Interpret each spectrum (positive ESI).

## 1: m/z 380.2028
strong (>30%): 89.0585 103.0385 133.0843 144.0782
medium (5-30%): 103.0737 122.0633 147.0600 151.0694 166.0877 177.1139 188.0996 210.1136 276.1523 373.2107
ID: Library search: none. No formula scored well. Low-mass fragments fit 103.0385 C4H7O3+, 89.0585 C4H9O2+. Retention time: 3.2 min.

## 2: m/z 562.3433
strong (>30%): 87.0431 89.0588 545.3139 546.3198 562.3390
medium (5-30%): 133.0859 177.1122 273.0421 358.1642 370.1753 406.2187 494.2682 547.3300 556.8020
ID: Ion C24H52NO13+, likely [M+NH4]+ of C24H48O13; structure open. Class: Organooxygen compounds. A better scan would help confirm this. (p = 0.93). Retention time: 3.2 min.
Candidates for C24H48O13 [M+NH4]+, with the chance of each: CC(=O)OCCOCCOCCOCCOCCOCCOCCOCCOCCOCCOCCO (in silico): 0.19 | not listed: 0.81

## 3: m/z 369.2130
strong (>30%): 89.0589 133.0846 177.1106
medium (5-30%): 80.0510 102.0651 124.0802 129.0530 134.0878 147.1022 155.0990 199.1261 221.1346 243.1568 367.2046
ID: Likely magnesium adduct ion: MgC15H36NO5Cl+. (p = 0.52). Retention time: 3.2 min.

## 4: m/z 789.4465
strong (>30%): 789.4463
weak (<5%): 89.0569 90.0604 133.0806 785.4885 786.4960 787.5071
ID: Ion formula probably C34H70NaO18+. This ion alone may not settle the call. Retention time: 3.2 min.

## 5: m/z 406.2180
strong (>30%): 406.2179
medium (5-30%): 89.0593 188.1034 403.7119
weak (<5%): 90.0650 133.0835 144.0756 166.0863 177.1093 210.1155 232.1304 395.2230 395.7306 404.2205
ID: Likely magnesium adduct ion: MgC16H35N4O4Cl+. (p = 0.51). Retention time: 3.2 min.

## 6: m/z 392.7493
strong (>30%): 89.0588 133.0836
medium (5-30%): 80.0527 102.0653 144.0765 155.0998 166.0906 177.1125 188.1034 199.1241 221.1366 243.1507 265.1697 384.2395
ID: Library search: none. No formula scored well. Low-mass fragments fit 102.0653 C3H8N3O+, 89.0588 C4H9O2+. Retention time: 3.2 min.

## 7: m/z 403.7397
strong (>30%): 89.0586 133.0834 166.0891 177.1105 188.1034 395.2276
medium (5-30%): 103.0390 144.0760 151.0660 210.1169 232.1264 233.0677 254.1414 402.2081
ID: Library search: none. No formula scored well. Low-mass fragments fit 144.0760 C5H10N3O2+, 103.0390 C4H7O3+, 89.0586 C4H9O2+. Retention time: 3.2 min.

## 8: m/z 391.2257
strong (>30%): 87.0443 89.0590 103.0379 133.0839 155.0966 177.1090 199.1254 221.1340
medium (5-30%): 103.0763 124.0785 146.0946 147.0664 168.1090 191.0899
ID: Likely magnesium adduct ion: MgC14H36N2O7Na+. (p = 0.58). Retention time: 3.2 min.

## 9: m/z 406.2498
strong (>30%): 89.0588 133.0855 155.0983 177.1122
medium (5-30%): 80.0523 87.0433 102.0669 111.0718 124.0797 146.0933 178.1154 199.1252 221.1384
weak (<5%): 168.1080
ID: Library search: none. No formula scored well. Low-mass fragments fit 89.0588 C4H9O2+, 87.0433 C4H7O2+. Retention time: 3.3 min.

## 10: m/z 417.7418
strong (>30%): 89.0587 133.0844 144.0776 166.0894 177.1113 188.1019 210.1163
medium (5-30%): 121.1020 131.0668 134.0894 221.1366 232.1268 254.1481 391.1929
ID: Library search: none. No formula scored well. Low-mass fragments fit 121.1020 C9H13+, 89.0587 C4H9O2+. Retention time: 3.3 min.

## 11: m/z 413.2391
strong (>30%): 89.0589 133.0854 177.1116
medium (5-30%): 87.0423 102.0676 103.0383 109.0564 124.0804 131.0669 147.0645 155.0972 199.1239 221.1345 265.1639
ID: Likely magnesium adduct ion: MgC15H39N3O6S+. (p = 0.61). Retention time: 3.3 min.

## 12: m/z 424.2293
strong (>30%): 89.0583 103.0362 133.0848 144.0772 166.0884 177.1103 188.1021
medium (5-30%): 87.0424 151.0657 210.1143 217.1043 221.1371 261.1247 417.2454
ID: Likely magnesium adduct ion: MgC16H37N4O5Cl+. (p = 0.66). Retention time: 3.3 min.

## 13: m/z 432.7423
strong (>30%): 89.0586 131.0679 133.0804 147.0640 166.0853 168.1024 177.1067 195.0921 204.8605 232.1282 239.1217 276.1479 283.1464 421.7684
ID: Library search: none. No formula scored well. Low-mass fragments fit 168.1024 C9H14NO2+, 89.0586 C4H9O2+. Retention time: 3.3 min.

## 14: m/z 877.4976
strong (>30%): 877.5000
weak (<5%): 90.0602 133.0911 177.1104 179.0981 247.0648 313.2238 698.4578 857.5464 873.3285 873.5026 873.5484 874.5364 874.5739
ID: Ion formula probably C38H78NaO20+. This ion alone may not settle the call. Retention time: 3.3 min.

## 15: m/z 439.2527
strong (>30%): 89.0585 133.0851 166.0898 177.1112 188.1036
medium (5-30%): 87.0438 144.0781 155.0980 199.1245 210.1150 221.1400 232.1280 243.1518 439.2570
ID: Ion formula probably C20H39O10+. This ion alone may not settle the call. Retention time: 3.3 min.

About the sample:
Sample origin: Homo sapiens
Mass spectrometer: maXis impact HD
Study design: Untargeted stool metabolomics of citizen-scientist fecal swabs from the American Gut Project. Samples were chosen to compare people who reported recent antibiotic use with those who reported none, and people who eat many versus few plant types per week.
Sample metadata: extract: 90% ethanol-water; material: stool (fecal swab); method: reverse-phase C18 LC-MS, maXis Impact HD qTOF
Dataset: American Gut Phase 1 - Metabolomics
Keywords: human, stool, fecal, metabolome
